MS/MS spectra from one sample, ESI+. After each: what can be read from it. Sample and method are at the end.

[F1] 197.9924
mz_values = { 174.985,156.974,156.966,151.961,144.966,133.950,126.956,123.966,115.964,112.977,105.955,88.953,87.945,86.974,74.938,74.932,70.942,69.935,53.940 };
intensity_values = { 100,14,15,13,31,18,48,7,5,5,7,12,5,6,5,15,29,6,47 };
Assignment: Likely inorganic or metal-containing ion. It comes off at 1450 s.

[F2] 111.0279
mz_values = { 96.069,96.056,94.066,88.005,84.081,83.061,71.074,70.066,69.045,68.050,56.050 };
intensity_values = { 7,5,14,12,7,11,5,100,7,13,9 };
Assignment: Small ions: 56.050 C3H6N+. Formula: undetermined. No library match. It comes off at 1367 s.

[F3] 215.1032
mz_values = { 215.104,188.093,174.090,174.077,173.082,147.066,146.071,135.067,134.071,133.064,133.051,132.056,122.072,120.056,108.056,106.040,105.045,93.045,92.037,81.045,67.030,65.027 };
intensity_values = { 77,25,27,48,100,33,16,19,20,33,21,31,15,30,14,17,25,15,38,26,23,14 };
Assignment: Best ion formula, uncertain: C10H11N6+. This ion alone may not settle the call. It comes off at 1237 s.
Fragment ions: 65.027 C4H3N+• | 67.030 C3H3N2+ | 81.045 C4H5N2+ | 92.037 C5H4N2+• | 93.045 C5H5N2+ | 105.045 C6H5N2+ | 106.040 C5H4N3+ | 108.056 C5H6N3+ | 120.056 C6H6N3+ | 122.072 C6H8N3+ | 132.056 C7H6N3+ | 133.051 C6H5N4+ | 133.064 C7H7N3+• | 134.071 C7H8N3+ | 135.067 C6H7N4+ | 146.071 C8H8N3+ | 147.066 C7H7N4+ | 173.082 C9H9N4+ | 174.077 C8H8N5+ | 174.090 C9H10N4+• | 188.093 C9H10N5+ | 215.104 C10H11N6+ precursor

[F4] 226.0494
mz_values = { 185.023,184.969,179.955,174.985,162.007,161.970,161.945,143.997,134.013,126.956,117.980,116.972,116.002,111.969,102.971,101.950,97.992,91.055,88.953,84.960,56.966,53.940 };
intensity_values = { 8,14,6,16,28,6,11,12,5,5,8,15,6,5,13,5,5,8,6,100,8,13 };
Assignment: Likely inorganic or metal-containing ion. It comes off at 1442 s.

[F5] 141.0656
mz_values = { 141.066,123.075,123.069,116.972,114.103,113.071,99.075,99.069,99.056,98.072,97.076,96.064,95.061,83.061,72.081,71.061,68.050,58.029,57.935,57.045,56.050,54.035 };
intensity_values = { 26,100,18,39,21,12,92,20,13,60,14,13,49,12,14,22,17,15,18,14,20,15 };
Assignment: Ion C6H9N2O2+, likely [M+H]+ of C6H8N2O2; structure open. It comes off at 1333 s.

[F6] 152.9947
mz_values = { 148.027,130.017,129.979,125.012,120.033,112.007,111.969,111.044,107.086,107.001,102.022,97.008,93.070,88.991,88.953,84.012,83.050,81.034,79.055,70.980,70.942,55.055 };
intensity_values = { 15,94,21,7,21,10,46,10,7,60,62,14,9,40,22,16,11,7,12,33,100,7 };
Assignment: Formula: undetermined. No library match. It comes off at 1486 s.

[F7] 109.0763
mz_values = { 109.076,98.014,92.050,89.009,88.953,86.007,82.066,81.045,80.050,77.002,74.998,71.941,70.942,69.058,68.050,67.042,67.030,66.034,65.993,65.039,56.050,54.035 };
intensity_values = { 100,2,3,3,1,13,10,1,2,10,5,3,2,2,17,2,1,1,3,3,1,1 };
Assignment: Composition C6H9N2+; not identified further. May be an in-source fragment. It comes off at 1393 s.

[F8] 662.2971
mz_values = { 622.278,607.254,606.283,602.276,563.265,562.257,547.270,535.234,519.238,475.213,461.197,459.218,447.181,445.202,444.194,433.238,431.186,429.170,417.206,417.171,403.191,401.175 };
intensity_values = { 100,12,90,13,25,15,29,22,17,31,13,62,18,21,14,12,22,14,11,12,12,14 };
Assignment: Candidate ion formulas, none certain: C37H44NO10+ 0.09. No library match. It comes off at 1258 s.

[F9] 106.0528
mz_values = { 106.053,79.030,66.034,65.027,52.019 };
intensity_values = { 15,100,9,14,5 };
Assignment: Small ions: 79.030 C4H3N2+, 66.034 C4H4N+. Formula: undetermined. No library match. It comes off at 1347 s.

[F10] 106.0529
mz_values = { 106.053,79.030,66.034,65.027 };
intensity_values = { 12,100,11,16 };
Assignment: Small ions: 79.030 C4H3N2+, 66.034 C4H4N+. Formula: undetermined. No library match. It comes off at 1384 s.

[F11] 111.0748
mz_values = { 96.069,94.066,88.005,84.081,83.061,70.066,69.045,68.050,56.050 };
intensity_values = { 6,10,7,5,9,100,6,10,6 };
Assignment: Formula: undetermined. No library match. It comes off at 1370 s.

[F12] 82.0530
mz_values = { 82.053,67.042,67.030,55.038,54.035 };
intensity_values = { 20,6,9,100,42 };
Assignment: Small ions: 67.030 C3H3N2+, 54.035 C3H4N+. Formula: undetermined. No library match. It comes off at 1357 s.

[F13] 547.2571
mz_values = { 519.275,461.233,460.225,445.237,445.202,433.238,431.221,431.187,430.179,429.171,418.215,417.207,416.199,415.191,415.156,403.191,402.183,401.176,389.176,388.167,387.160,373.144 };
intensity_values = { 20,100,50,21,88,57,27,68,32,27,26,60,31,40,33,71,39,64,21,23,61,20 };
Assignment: Candidate ion formulas, none certain: C33H36N2NaO4+ 0.28. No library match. It comes off at 1259 s.

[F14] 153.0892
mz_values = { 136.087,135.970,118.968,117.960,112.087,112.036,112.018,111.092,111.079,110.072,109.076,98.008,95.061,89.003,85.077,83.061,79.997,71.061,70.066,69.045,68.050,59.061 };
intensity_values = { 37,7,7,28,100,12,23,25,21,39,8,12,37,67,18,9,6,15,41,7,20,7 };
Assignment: Mass differences fit C2H2O to 111.079. Small ions: 136.087 C7H10N3+, 112.087 C5H10N3+, 111.092 C6H11N2+, 110.072 C5H8N3+, 109.076 C6H9N2+, 95.061 C5H7N2+, 85.077 C4H9N2+, 83.061 C4H7N2+, 59.061 C2H7N2+. Formula: undetermined. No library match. It comes off at 1376 s.

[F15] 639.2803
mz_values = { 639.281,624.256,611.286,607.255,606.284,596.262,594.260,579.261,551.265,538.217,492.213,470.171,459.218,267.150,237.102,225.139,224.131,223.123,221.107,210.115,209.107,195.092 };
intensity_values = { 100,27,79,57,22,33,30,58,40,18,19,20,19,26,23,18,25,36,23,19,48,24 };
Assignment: Ion C36H39N4O7+, likely [M+H]+ of C36H38N4O7; structure open. Likely class: Tetrapyrroles and derivatives. It comes off at 1287 s.
Fragment ions: 195.092 C13H11N2+ | 209.107 C14H13N2+ | 210.115 C14H14N2+• | 221.107 C15H13N2+ | 223.123 C15H15N2+ | 224.131 C15H16N2+• | 225.139 C15H17N2+ | 237.102 C15H13N2O+ | 267.150 C17H19N2O+ | 470.171 C27H24N3O5+ | 492.213 C27H30N3O6+ | 579.261 C34H35N4O5+ | 594.260 C35H36N3O6+ | 607.255 C35H35N4O6+ | 611.286 C35H39N4O6+ | 639.281 C36H39N4O7+ precursor

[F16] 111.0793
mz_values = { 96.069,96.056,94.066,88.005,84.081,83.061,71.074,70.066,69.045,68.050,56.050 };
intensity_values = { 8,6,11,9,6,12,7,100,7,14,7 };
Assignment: Small ions: 96.056 C4H6N3+, 83.061 C4H7N2+, 70.066 C4H8N+, 69.045 C3H5N2+, 68.050 C4H6N+, 56.050 C3H6N+. Formula: undetermined. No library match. It comes off at 1362 s.

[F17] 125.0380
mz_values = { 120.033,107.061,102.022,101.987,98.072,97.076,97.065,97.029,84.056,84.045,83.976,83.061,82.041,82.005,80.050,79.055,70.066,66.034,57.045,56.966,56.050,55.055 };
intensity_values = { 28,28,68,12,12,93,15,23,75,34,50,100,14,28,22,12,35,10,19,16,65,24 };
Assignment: Formula: undetermined. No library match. It comes off at 1448 s.

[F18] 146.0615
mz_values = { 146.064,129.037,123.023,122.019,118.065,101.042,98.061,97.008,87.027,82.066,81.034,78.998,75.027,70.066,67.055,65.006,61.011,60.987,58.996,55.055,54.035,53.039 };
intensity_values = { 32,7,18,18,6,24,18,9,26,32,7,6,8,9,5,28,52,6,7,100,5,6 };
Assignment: Ion C6H12NOS+, likely [M+H]+ of C6H11NOS; structure open. It comes off at 1456 s.
Fragment ions: 53.039 C4H5+ | 54.035 C3H4N+ | 55.055 C4H7+ | 58.996 C2H3S+ | 61.011 C2H5S+ | 65.006 CH5OS+ | 67.055 C5H7+ | 70.066 C4H8N+ | 75.027 C3H7S+ | 81.034 C5H5O+ | 82.066 C5H8N+ | 87.027 C4H7S+ | 98.061 C5H8NO+ | 101.042 C5H9S+ | 129.037 C6H9OS+ | 146.064 C6H12NOS+ precursor

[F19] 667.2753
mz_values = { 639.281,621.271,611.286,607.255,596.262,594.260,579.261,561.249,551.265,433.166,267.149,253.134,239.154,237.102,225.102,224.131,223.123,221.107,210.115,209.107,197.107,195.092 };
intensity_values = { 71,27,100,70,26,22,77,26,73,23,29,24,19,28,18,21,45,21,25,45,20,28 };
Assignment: Mass differences fit CH2O2 to 621.271, C2H4O2 to 607.255. Candidate ion formulas, none certain: C37H39N4O8+ 0.15. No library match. It comes off at 1258 s.

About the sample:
Organism: Arabidopsis thaliana
Mass spectrometer: Q Exactive
Sample: time: 3 h after wounding; method: C18 reverse phase, positive ESI, Q Exactive; treatment: wounding; genotype: wild type (Col); setting: far-red enriched light; extract: methanol-water (1:1); material: leaves
Study: Athaliana WT mutant 0-6h positive mode
